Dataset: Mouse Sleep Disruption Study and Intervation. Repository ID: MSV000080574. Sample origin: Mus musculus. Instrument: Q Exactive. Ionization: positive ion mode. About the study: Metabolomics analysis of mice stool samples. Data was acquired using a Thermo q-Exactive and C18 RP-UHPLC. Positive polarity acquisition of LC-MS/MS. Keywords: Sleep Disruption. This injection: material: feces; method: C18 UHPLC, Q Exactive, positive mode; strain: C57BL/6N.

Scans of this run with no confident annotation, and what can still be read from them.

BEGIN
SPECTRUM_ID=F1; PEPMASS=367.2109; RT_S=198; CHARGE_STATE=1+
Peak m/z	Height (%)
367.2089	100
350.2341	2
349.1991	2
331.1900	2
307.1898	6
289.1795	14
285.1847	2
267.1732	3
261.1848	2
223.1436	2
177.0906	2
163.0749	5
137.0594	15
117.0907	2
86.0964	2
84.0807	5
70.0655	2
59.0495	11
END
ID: Losses from the precursor: H2O to 349.1991, 2 H2O to 331.1900, C2H4O2 to 307.1898. Small ions: 86.0964 C5H12N+, 84.0807 C5H10N+, 59.0495 C3H7O+. Possible markers: 84.0807 (lysine or pipecolate immonium).

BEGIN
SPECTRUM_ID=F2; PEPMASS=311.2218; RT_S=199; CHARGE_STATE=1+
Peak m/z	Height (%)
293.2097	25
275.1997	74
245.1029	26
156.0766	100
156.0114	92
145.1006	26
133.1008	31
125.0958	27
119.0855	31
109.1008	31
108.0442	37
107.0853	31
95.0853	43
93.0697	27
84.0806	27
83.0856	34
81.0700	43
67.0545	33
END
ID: Losses from the precursor: 2 H2O to 275.1997. Small ions: 95.0853 C7H11+, 83.0856 C6H11+, 81.0700 C6H9+.

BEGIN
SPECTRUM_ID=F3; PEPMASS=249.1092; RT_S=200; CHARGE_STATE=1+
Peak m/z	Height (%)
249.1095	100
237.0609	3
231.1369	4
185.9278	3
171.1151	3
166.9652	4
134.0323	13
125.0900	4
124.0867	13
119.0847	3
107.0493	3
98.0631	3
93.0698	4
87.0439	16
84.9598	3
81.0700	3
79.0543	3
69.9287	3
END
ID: Tentative composition C12H18NaO4+. This scan alone may not settle the call.

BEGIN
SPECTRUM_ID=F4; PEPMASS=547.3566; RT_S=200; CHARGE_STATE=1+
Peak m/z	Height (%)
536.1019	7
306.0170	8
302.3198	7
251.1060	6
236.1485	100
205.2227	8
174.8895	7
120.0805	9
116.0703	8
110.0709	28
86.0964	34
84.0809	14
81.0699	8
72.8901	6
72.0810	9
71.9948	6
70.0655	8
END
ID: Small ions: 110.0709 C5H8N3+, 86.0964 C5H12N+, 84.0809 C5H10N+. Possible markers: 110.0709 (histidine immonium), 86.0964 (leucine or isoleucine immonium).

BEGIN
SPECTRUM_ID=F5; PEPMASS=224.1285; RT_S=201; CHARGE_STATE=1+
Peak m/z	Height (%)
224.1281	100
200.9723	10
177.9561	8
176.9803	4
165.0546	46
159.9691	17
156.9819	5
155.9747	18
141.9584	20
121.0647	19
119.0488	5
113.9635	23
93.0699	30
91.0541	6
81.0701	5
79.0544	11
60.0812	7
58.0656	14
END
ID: Fragments: 165.0546 C9H9O3+, 93.0699 C7H9+. Tentative composition C12H18NO3+.

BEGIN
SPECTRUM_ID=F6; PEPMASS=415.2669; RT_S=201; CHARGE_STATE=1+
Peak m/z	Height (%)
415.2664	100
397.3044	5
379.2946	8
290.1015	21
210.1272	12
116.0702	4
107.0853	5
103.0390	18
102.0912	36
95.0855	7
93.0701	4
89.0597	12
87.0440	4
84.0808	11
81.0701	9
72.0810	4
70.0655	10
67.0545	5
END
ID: Small ions: 103.0390 C4H7O3+, 89.0597 C4H9O2+, 84.0808 C5H10N+. Possible markers: 89.0597 (polyethylene glycol unit), 84.0808 (lysine or pipecolate immonium).

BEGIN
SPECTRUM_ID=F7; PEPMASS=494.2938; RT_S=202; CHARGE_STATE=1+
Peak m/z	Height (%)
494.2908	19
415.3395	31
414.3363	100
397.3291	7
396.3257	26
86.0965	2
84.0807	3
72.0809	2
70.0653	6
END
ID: Assigned ions: 414.3363 C27H44NO2+, 396.3257 C27H42NO+, 70.0653 C4H8N+. Likely formula C27H43NO5S ([M+H]+, ion C27H44NO5S+).

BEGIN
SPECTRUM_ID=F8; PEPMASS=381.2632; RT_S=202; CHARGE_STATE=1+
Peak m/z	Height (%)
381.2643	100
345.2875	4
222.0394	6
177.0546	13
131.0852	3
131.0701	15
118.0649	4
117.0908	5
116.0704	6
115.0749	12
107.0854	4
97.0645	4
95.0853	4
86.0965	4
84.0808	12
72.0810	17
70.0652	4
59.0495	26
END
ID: Losses from the precursor: HCl to 345.2875. Small ions: 84.0808 C5H10N+, 72.0810 C4H10N+, 59.0495 C3H7O+. Possible markers: 84.0808 (lysine or pipecolate immonium).

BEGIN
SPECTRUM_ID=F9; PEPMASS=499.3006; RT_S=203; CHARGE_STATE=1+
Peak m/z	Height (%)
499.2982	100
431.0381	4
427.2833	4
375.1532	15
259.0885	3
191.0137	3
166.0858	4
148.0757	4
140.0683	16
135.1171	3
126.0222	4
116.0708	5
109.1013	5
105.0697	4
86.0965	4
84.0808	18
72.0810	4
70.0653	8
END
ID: Tentative composition C25H43N2O8+. Another ion of the same compound would help confirm this.

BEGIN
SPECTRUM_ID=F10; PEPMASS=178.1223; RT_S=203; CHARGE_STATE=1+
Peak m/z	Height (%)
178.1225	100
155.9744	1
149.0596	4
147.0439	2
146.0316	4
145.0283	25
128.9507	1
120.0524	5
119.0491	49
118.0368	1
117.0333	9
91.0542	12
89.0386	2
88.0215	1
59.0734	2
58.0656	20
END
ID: Likely formula C11H16NO ([M]+, ion C11H16NO+). This scan alone may not settle the call.
Structure candidates for C11H16NO [M]+, most likely first: 23% (3-formylphenyl)methyl-trimethylazanium, C[N+](C)(C)Cc1cccc(C=O)c1 | 13% trimethyl(phenacyl)azanium, C[N+](C)(C)CC(=O)c1ccccc1 | 8% (2-formylphenyl)methyl-trimethylazanium, C[N+](C)(C)Cc1ccccc1C=O | 3% (4-formylphenyl)methyl-trimethylazanium, C[N+](C)(C)Cc1ccc(C=O)cc1 | 53% none of these

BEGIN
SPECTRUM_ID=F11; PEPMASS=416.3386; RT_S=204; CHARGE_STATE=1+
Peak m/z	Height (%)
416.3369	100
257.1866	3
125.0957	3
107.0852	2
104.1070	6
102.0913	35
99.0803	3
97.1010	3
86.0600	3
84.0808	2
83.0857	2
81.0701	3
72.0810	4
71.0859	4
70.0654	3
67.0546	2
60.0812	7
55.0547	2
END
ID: Tentative composition C23H46NO5+. This scan alone may not settle the call.

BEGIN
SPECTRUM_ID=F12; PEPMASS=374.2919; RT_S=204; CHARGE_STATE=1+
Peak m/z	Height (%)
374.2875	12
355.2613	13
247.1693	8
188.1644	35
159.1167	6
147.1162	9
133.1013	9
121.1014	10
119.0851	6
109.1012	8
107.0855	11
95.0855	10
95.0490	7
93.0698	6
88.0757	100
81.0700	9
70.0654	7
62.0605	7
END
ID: Tentative composition C20H40NO5+. This scan alone may not settle the call.

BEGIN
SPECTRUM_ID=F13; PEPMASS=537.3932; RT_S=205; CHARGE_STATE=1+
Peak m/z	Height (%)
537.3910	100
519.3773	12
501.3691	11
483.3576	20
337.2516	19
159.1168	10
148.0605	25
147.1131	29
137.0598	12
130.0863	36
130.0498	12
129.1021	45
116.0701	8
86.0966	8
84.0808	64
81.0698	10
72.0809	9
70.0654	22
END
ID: Likely formula C30H52N2O6 ([M+H]+, ion C30H53N2O6+). Class: Steroids and steroid derivatives.
Structure candidates for C30H52N2O6 [M+H]+, most likely first: 10% Lys-CA, CC(CCC(=O)NC(CCCCN)C(=O)O)C1CCC2C3C(O)CC4CC(O)CCC4(C)C3CC(O)C12C | 6% Lys-bMCA, CC(CCC(=O)NC(CCCCN)C(=O)O)C1CCC2C3C(O)C(O)C4CC(O)CCC4(C)C3CCC12C (in silico) | 84% none of these

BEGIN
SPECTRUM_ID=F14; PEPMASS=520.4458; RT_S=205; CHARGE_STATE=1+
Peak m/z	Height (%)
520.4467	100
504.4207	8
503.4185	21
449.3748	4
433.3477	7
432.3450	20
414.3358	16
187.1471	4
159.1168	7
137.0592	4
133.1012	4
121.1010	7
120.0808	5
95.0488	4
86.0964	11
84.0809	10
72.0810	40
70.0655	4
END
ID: Tentative composition C31H58N3O3+. This scan alone may not settle the call.

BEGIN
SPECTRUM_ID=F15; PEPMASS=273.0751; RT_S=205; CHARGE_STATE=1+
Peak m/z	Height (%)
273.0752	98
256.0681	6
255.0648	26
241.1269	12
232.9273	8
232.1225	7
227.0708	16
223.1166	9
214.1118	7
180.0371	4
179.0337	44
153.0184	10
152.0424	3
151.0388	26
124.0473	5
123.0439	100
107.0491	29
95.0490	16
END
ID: [M+H]+ of C15H12O5; best candidate, uncertain: BIDD:ER0071, O=C1c2c(O)cc(O)cc2OCC1c1ccc(O)cc1. Class: Isoflavonoids.
Structure candidates for C15H12O5 [M+H]+, most likely first: 51% BIDD:ER0071, O=C1c2c(O)cc(O)cc2OCC1c1ccc(O)cc1 | 18% 6-Hydroxydihydrodaidzein, O=C1c2cc(O)c(O)cc2OCC1c1ccc(O)cc1 | 5% 8-Hydroxydihydrodaidzein, O=C1c2ccc(O)c(O)c2OCC1c1ccc(O)cc1 | 4% 7,8-dihydroxy-3-(4-hydroxyphenyl)-3,4-dihydrochromen-2-one, O=C1Oc2c(ccc(O)c2O)CC1c1ccc(O)cc1 | 22% none of these

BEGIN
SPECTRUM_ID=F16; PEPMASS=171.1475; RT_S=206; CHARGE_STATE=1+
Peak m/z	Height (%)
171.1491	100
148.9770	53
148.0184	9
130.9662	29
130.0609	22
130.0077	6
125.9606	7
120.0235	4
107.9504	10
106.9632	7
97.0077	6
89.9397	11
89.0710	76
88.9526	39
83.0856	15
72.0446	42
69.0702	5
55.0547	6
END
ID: Peaks explained: 89.0710 C3H9N2O+, 83.0856 C6H11+, 72.0446 C3H6NO+, 69.0702 C5H9+, 55.0547 C4H7+. Likely formula C9H18N2O ([M+H]+, ion C9H19N2O+).

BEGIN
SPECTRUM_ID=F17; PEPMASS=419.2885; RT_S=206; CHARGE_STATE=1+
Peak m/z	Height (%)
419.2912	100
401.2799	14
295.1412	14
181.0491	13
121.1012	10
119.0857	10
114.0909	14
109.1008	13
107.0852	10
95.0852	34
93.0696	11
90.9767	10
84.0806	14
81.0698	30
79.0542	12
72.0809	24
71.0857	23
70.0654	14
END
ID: Tentative composition C24H39N2O4+. This scan alone may not settle the call.

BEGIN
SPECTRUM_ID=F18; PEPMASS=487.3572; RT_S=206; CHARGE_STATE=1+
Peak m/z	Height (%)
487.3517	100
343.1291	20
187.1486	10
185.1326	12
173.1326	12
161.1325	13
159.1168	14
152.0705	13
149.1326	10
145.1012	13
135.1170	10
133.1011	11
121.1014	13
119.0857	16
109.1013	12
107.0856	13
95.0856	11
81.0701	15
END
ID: Small ions: 159.1168 C12H15+, 119.0857 C9H11+, 81.0701 C6H9+.

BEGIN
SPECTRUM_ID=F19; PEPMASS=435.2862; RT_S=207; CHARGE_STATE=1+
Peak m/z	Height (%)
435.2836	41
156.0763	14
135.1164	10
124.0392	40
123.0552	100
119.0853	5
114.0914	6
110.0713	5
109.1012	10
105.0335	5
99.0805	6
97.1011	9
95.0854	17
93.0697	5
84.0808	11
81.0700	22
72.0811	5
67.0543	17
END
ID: Tentative composition C24H39N2O5+. This scan alone may not settle the call.

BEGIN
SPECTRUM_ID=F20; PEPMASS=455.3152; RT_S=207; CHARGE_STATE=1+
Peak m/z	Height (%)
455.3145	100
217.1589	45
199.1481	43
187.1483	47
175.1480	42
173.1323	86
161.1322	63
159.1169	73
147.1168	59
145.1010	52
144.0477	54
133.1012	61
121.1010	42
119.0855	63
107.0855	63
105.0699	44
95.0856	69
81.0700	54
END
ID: Small ions: 173.1323 C13H17+, 159.1169 C12H15+, 95.0856 C7H11+.

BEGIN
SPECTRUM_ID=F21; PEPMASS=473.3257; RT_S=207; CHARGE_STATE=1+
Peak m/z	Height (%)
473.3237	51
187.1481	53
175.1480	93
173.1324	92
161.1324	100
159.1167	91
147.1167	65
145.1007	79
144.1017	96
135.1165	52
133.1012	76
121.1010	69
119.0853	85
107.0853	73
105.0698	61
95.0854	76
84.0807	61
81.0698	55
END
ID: Small ions: 173.1324 C13H17+, 161.1324 C12H17+, 159.1167 C12H15+.

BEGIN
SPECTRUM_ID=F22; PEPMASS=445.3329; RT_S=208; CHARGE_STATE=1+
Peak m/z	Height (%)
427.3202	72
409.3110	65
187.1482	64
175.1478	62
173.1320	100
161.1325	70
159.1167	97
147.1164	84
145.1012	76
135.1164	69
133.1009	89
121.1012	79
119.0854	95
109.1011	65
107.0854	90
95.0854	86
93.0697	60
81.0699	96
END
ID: Losses from the precursor: 2 H2O to 409.3110. Small ions: 173.1320 C13H17+, 159.1167 C12H15+, 81.0699 C6H9+.

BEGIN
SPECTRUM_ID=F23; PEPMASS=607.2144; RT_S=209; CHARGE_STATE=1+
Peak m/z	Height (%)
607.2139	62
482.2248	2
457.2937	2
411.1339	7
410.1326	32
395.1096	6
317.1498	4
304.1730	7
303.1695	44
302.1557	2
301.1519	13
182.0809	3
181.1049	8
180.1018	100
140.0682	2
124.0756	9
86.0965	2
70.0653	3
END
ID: Tentative composition C31H36NaO11+. This scan alone may not settle the call.

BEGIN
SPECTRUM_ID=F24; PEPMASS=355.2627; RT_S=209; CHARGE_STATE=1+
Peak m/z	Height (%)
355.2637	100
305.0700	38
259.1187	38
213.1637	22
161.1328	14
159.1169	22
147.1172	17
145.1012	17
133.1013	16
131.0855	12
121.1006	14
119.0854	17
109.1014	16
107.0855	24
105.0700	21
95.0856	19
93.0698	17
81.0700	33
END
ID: Ion formula C24H35O2+; adduct and structure open.

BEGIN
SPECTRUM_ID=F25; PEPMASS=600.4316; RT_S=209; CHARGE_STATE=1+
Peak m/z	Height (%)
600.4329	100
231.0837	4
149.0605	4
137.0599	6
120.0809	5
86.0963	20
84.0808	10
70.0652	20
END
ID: Likely formula C33H59N3O5 ([M+Na]+, ion C33H59N3NaO5+). Class: Steroids and steroid derivatives. Another ion of the same compound would help confirm this.
